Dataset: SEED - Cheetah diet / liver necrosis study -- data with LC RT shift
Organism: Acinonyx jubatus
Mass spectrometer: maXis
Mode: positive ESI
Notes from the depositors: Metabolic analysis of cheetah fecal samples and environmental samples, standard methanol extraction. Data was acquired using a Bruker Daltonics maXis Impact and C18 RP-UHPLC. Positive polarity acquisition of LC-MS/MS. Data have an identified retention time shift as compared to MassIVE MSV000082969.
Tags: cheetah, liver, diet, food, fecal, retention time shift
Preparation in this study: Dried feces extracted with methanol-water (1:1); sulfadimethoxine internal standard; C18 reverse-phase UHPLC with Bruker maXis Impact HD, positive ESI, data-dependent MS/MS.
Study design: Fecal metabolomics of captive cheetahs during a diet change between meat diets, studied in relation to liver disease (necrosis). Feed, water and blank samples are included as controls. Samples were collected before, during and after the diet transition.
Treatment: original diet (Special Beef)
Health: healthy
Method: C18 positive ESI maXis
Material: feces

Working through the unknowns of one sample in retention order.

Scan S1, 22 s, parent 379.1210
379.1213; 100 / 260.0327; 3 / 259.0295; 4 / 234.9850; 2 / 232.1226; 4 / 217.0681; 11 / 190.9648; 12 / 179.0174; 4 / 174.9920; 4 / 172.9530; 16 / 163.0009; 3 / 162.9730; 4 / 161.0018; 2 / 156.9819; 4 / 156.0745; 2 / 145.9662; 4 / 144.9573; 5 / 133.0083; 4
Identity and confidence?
Best ion formula, uncertain: C13H24NaO11+. A better scan would help confirm this.

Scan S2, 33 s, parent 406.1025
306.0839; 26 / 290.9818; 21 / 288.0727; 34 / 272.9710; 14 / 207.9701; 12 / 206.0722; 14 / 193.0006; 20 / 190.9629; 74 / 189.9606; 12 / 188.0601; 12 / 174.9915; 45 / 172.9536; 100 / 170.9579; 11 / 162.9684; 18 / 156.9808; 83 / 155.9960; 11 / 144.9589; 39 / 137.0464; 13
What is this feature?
Unknown.

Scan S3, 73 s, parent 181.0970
181.0971; 61 = C9H13N2O2+ (precursor) / 164.0914; 11 / 163.0865; 100 = C9H11N2O+ loss of H2O / 139.0507; 4 = C6H7N2O2+ loss of C3H6 / 136.9517; 2 / 135.0910; 6 = C8H11N2+ loss of CH2O2 / 130.9673; 2 / 122.0469; 4 / 121.0386; 10 / 118.9420; 2 / 113.9641; 5 / 108.0810; 2 / 97.9691; 6 / 94.0492; 2 / 93.0452; 6 = C5H5N2+ loss of C4H8O2 / 91.0552; 2
Identity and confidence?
Best ion formula, uncertain: C9H13N2O2+. The call may need more than this one scan.

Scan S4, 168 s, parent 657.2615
537.2165; 9 = C23H37O14+ / 496.2141; 26 / 495.2096; 79 = C22H31N4O9+ / 477.1933; 5 = C16H33N2O14+ / 409.1776; 16 / 408.1755; 77 = C19H26N3O7+ / 314.1310; 12 / 296.1321; 17 / 295.1291; 100 = C14H19N2O5+ / 243.1015; 5 = C15H15O3+ / 227.1052; 7 / 215.1026; 11 = C9H15N2O4+ / 202.0917; 6 / 201.0884; 80 / 173.0922; 72 = C7H13N2O3+ / 142.0492; 6 = C6H8NO3+ / 133.0500; 9 = C5H9O4+ / 86.0596; 14 = C4H8NO+
Annotation?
Ion C28H41N4O14+, likely [M+H]+ of C28H40N4O14; structure open. Likely class: Carboxylic acids and derivatives.

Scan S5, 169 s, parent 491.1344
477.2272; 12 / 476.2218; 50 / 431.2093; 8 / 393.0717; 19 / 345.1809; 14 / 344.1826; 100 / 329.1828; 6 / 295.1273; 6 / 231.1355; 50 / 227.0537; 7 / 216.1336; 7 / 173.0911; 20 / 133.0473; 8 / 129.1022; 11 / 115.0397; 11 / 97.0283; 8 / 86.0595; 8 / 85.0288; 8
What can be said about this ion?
Small ions: 115.0397 C5H7O3+, 86.0595 C4H8NO+, 85.0288 C4H5O2+.

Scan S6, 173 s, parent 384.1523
270.1106; 3 / 268.1032; 11 = C10H14N5O4+ / 230.1195; 3 / 209.0912; 4 / 188.0713; 3 / 178.0744; 4 / 173.0899; 3 / 153.0582; 13 / 152.0569; 100 = C5H6N5O+ / 146.0566; 3 / 135.0292; 4 / 129.1019; 6 = C6H13N2O+ / 127.0862; 4 / 117.0540; 3 / 110.0741; 4 / 86.0956; 3 / 84.0781; 4 / 72.0809; 4
What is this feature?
Best ion formula, uncertain: C15H22N5O7+. Likely class: Purine nucleosides.
Structure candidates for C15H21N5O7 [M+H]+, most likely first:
- Nc1nc2c(ncn2C2CC(O)C(CO)O2)c(=O)n1C1CC(O)C(CO)O1 (in silico) (14%)
- other (86%)

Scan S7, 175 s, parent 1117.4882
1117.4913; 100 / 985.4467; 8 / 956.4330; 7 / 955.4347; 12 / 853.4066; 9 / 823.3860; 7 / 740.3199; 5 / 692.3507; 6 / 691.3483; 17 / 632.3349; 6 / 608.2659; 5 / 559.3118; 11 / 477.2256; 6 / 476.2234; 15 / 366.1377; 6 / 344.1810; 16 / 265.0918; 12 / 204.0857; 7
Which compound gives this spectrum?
Precursor loses C5H8O4 to 985.4467, C6H10O5 to 955.4347.

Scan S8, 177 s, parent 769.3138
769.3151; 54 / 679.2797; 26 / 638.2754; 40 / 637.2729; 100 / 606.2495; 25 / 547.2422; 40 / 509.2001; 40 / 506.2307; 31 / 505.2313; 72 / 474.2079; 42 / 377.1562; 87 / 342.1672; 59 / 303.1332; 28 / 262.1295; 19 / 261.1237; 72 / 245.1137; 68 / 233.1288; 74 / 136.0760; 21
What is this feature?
Precursor loses C5H8O4 to 637.2729. Small ions: 136.0760 C8H10NO+.

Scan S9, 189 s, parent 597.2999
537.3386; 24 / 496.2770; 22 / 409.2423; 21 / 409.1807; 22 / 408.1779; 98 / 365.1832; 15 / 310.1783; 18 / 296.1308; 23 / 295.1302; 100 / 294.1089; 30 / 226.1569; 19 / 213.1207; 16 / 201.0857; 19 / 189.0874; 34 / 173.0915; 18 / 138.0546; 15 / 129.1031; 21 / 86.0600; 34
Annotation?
Small ions: 173.0915 C7H13N2O3+, 129.1031 C6H13N2O+, 86.0600 C4H8NO+.

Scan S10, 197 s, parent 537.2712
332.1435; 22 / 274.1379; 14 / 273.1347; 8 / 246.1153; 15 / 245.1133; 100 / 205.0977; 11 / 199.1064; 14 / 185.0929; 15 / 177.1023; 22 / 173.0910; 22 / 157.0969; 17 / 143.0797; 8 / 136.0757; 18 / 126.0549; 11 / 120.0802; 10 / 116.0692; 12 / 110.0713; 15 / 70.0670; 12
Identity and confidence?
Small ions: 120.0802 C8H10N+, 110.0713 C5H8N3+.

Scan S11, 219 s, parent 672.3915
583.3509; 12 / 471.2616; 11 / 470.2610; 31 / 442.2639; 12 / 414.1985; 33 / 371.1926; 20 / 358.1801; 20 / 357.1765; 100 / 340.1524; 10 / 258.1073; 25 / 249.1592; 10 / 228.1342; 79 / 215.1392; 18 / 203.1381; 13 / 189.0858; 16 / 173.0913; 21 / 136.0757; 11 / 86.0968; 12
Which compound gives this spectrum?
Small ions: 173.0913 C7H13N2O3+, 86.0968 C5H12N+.

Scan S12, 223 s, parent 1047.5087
1047.5103; 100 = C58H67N10O9+ (precursor) / 943.4655; 11 = C54H59N10O6+ / 942.4667; 12 = C55H60N9O6+ / 830.3794; 8 / 829.3752; 9 / 748.3467; 19 / 700.3376; 9 / 572.2773; 6 / 530.2155; 6 / 515.2451; 11 / 513.1981; 8 / 428.2270; 11 / 402.1660; 8 / 300.1721; 11 / 273.1180; 8 / 272.1739; 9 / 159.0917; 9 = C10H11N2+ / 101.0704; 7 = C4H9N2O+
Which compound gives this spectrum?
Best ion formula, uncertain: C58H67N10O9+. Likely class: Carboxylic acids and derivatives.
Structure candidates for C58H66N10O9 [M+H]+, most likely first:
- Pasireotide, NCCCCC1NC(=O)C(Cc2c[nH]c3ccccc23)NC(=O)C(c2ccccc2)NC(=O)C2CC(OC(=O)NCCN)CN2C(=O)C(Cc2ccccc2)NC(=O)C(Cc2ccc(OCc3ccccc3)cc2)NC1=O (28%)
- other (72%)

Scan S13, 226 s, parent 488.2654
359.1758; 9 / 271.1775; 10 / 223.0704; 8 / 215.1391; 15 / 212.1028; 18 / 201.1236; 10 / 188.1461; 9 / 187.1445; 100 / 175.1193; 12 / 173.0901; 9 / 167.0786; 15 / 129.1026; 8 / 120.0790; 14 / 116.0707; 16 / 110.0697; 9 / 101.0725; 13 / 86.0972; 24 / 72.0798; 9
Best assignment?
Small ions: 129.1026 C6H13N2O+, 116.0707 C5H10NO2+, 86.0972 C5H12N+.

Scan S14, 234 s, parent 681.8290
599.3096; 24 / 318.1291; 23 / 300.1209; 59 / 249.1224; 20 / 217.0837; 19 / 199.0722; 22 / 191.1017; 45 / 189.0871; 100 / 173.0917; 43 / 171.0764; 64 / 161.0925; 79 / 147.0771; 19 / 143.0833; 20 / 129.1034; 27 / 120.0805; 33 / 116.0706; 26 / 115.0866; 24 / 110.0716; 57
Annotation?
Small ions: 173.0917 C7H13N2O3+, 171.0764 C7H11N2O3+, 120.0805 C8H10N+, 116.0706 C5H10NO2+, 115.0866 C5H11N2O+.

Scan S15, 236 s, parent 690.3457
402.1863; 22 = C17H28N3O8+ / 401.1804; 33 / 303.1157; 27 / 302.1145; 100 / 274.1173; 61 / 215.1391; 16 = C10H19N2O3+ / 213.1592; 16 = C11H21N2O2+ / 201.1236; 31 = C9H17N2O3+ / 191.1032; 19 / 189.0857; 27 / 187.1435; 16 = C9H19N2O2+ / 173.1272; 17 / 173.0913; 32 / 155.0847; 20 = C12H11+ / 143.0819; 16 = C6H11N2O2+ / 136.0742; 20 = C6H8N4+• / 129.1023; 29 = C6H13N2O+ / 120.0806; 23 = C8H10N+
Which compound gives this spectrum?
Best ion formula, uncertain: C32H48N7O10+. A better scan would help confirm this.
Structure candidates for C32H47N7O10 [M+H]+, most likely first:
- CC(C)C(N)C(=O)NC(CC(=O)O)C(=O)N1CCCC1C(=O)NC(C(=O)NC(CC(N)=O)C(=O)NC(Cc1ccccc1)C(=O)O)C(C)C (in silico) (12%)
- other (88%)

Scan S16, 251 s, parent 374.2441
250.1624; 12 / 249.1584; 85 / 233.1378; 12 / 232.1341; 100 = C14H18NO2+ / 221.1390; 4 / 220.1335; 56 = C13H18NO2+ / 207.1227; 14 / 206.1177; 99 = C12H16NO2+ / 202.1273; 5 / 195.1233; 4 / 194.1174; 31 = C11H16NO2+ / 188.1447; 5 / 180.1028; 11 = C10H14NO2+ / 160.1147; 9 / 148.1136; 7 / 136.1139; 6 / 85.0294; 8 = C4H5O2+ / 82.0645; 6 = C5H8N+
Annotation?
Best ion formula, uncertain: C21H32N3O3+. Another ion of the same compound would help confirm this.

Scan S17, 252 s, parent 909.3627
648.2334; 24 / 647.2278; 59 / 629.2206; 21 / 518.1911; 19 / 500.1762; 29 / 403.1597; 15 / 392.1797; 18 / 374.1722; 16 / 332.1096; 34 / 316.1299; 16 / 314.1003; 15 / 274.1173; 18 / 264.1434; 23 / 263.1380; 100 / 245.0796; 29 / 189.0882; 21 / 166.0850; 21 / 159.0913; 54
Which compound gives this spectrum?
Small ions: 159.0913 C10H11N2+.

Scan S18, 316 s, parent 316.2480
316.2481; 21 = C17H34NO4+ (precursor) / 258.1754; 3 / 257.1715; 8 / 223.1454; 5 / 209.1336; 7 / 180.0996; 3 / 155.1414; 8 / 144.1024; 14 = C7H14NO2+ / 86.0331; 4 / 85.0286; 100 = C4H5O2+
What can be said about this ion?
The ion is C17H34NO4+. Likely class: Fatty Acyls. A better scan would help confirm this.

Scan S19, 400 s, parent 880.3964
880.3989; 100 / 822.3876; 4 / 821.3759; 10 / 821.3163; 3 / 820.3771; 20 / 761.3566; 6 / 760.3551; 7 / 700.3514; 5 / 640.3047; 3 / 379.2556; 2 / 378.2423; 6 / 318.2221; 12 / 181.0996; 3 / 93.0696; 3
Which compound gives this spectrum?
Precursor loses C2H4O2 to 820.3771. Small ions: 93.0696 C7H9+.

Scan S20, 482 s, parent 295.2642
245.2275; 26 = C18H29+ loss of CH6O2 / 161.1320; 34 = C12H17+ / 149.1337; 27 / 147.1172; 52 = C11H15+ / 135.1174; 32 = C10H15+ / 133.1013; 69 = C10H13+ / 123.1166; 30 = C9H15+ / 121.1024; 29 / 119.0854; 66 = C9H11+ / 109.1020; 74 = C8H13+ / 107.0845; 32 / 105.0704; 45 = C8H9+ / 97.1016; 25 = C7H13+ / 95.0863; 100 = C7H11+ / 93.0712; 27 / 91.0555; 23 / 83.0864; 42 = C6H11+ / 81.0710; 76
Identity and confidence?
Ion C19H35O2+, likely [M+H]+ of C19H34O2; structure open. Likely class: Fatty Acyls.

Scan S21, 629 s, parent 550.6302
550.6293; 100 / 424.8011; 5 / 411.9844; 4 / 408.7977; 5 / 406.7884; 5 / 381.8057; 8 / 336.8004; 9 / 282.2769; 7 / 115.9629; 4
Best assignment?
Reads as inorganic or metal-containing ion.
